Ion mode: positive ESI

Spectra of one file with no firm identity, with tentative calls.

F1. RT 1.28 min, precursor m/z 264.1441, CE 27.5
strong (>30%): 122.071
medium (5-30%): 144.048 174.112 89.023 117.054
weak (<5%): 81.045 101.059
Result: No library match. Formula: undetermined. Fragments with one fitting formula: 174.112 C8H16NO3+, 122.071 C6H8N3+, 117.054 C5H9O3+, 89.023 C3H5O3+.

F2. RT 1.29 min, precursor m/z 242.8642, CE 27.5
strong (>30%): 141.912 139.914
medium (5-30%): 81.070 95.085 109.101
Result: Reads as inorganic or metal-containing ion. (p = 0.65)

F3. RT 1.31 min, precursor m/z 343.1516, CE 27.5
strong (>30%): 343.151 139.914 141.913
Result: Ion formula C15H28KO6+; adduct and structure open. Another ion of the same compound would help confirm this. Much of the strong signal is not assigned to this ion.

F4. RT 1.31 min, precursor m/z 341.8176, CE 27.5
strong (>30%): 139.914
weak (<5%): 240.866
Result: Reads as inorganic or metal-containing ion. (p = 0.80)

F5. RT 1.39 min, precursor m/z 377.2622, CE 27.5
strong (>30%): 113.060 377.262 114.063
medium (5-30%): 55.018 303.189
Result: Likely CC(C)(C)C(=O)Nc1cc(NC(=O)C(C)(C)C)cc(NC(=O)C(C)(C)C)c1 (C21H33N3O3, [M+H]+). What was isolated is the M+1 isotope of that ion. (p = 0.71)

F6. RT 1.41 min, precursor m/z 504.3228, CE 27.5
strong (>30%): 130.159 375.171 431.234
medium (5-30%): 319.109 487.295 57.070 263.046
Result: Tentative composition C29H47NO4P+. (p = 0.75).
Peaks: 487.295 C29H44O4P+ (loss of NH3); 431.234 C25H36O4P+ (loss of C4H11N); 375.171 C21H28O4P+; 319.109 C17H20O4P+; 263.046 C13H12O4P+; 57.070 C4H9+

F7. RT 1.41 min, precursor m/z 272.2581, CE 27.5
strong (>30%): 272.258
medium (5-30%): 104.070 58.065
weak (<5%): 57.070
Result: [M+H]+ of C16H33NO2; probably 2-(Dodecyldimethylammonio)acetate, CCCCCCCCCCCC[N+](C)(C)CC(=O)[O-] or a near isomer. Class: Carboxylic acids and derivatives. (p = 0.82).
Candidates for C16H33NO2 [M+H]+, with the chance of each: 2-(Dodecyldimethylammonio)acetate, CCCCCCCCCCCC[N+](C)(C)CC(=O)[O-] 82%; other 18%
Peaks: 272.258 C16H34NO2+ precursor; 104.070 C4H10NO2+; 58.065 C3H8N+; 57.070 C4H9+

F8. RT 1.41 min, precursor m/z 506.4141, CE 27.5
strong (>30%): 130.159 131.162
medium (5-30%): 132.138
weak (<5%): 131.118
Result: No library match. Formula: undetermined. Fragments with one fitting formula: 132.138 C7H18NO+, 130.159 C8H20N+.

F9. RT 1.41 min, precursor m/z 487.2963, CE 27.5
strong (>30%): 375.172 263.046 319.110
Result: Tentatively CC(C)(C)c1cc2c(c(C(C)(C)C)c1)OP(=O)(O)Oc1c(cc(C(C)(C)C)cc1C(C)(C)C)C2 (C29H43O4P, [M+H]+). Class: Organic phosphoric acids and derivatives. (p = 0.54).
Candidates for C29H43O4P [M+H]+, with the chance of each: CC(C)(C)c1cc2c(c(C(C)(C)C)c1)OP(=O)(O)Oc1c(cc(C(C)(C)C)cc1C(C)(C)C)C2 54%; CC(C)(C)c1ccc2c(C(C)(C)C)c1Cc1c(C(C)(C)C)ccc(c1C(C)(C)C)OP(=O)(O)O2 4%; COP1(=O)Oc2c(cc(C(C)(C)C)cc2C(C)(C)C)-c2cc(C(C)(C)C)cc(C(C)(C)C)c2O1 4%; CC(C)(C)c1cc2c(c(C(C)(C)C)c1)Cc1c(cc(C(C)(C)C)cc1C(C)(C)C)OP(=O)(O)O2 4%; other 34%
Peaks: 375.172 C21H28O4P+; 263.046 C13H12O4P+

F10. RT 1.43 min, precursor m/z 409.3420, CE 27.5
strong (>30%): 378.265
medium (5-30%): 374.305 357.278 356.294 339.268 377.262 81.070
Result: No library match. Formula: undetermined. Mass differences fit H2O + NH3 to 374.305. Fragments with one fitting formula: 81.070 C6H9+.

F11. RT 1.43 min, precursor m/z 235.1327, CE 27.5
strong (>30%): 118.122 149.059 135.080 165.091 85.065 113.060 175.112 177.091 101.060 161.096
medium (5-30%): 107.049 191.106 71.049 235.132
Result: Likely formula C14H18O3 ([M+H]+, ion C14H19O3+). (p = 0.74).
Peaks: 235.132 C14H19O3+ precursor; 191.106 C12H15O2+ (loss of C2H4O); 177.091 C11H13O2+ (loss of C3H6O); 175.112 C12H15O+ (loss of C2H4O2); 165.091 C10H13O2+ (loss of C4H6O); 161.096 C11H13O+ (loss of C3H6O2); 149.059 C9H9O2+ (loss of C5H10O); 135.080 C9H11O+; 113.060 C6H9O2+; 107.049 C7H7O+; 101.060 C5H9O2+; 85.065 C5H9O+; 71.049 C4H7O+

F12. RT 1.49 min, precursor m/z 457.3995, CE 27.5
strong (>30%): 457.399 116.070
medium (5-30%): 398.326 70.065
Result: Tentative composition C26H53N2O4+. Class: Carboxylic acids and derivatives. (p = 0.86).
Peaks: 457.399 C26H53N2O4+ precursor; 398.326 C23H44NO4+ (loss of C3H9N); 116.070 C5H10NO2+; 70.065 C4H8N+

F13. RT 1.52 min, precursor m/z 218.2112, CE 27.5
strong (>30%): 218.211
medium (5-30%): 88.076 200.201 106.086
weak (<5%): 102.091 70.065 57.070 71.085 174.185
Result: Tentatively 2-[2-hydroxyethyl(octyl)amino]ethanol, CCCCCCCCN(CCO)CCO (C12H27NO2, [M+H]+). Class: Organonitrogen compounds. (p = 0.60).
Candidates, with the chance of each: 2-[2-hydroxyethyl(octyl)amino]ethanol, CCCCCCCCN(CCO)CCO as [M+H]+ 60%; Dodecanoic acid, CCCCCCCCCCCC(=O)O as [M+NH4]+ 7%; other 33%
Peaks: 218.211 C12H28NO2+ precursor; 200.201 C12H26NO+ (loss of H2O); 174.185 C10H24NO+ (loss of C2H4O); 106.086 C4H12NO2+; 102.091 C5H12NO+; 88.076 C4H10NO+; 71.085 C5H11+; 70.065 C4H8N+; 57.070 C4H9+

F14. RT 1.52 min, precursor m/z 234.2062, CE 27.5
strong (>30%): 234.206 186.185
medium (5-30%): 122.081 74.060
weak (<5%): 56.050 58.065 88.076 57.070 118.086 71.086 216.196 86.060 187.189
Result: Tentatively N,N-bis(2-hydroxyethyl)octan-1-amine oxide, CCCCCCCC[N+]([O-])(CCO)CCO (C12H27NO3, [M+H]+). Class: Organonitrogen compounds. (p = 0.53).
Candidates for C12H27NO3 [M+H]+, with the chance of each: N,N-bis(2-hydroxyethyl)octan-1-amine oxide, CCCCCCCC[N+]([O-])(CCO)CCO 53%; CCCCC(CC)C[N+]([O-])(CCO)CCO (in silico) 3%; other 44%
Peaks: 234.206 C12H28NO3+ precursor; 216.196 C12H26NO2+ (loss of H2O); 186.185 C11H24NO+ (loss of CH4O2); 122.081 C4H12NO3+; 118.086 C5H12NO2+; 88.076 C4H10NO+; 74.060 C3H8NO+; 71.086 C5H11+; 58.065 C3H8N+; 57.070 C4H9+; 56.050 C3H6N+

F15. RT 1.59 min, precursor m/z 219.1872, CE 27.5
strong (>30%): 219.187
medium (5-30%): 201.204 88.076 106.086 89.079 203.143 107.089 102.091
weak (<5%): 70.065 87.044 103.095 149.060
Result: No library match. Formula: undetermined. Fragments with one fitting formula: 70.065 C4H8N+. Commonly read as 70.065 (proline immonium), though other structures fit.
